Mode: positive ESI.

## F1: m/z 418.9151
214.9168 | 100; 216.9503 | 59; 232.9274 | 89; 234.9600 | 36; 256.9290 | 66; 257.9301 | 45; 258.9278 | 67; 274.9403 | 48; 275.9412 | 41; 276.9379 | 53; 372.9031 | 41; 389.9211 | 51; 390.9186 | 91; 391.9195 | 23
Likely inorganic or metal-containing ion. Elutes at 1.1 min.

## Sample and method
Listed for the study as a whole: Bacteria, Fungi
Acquired on: Q Exactive Plus
Study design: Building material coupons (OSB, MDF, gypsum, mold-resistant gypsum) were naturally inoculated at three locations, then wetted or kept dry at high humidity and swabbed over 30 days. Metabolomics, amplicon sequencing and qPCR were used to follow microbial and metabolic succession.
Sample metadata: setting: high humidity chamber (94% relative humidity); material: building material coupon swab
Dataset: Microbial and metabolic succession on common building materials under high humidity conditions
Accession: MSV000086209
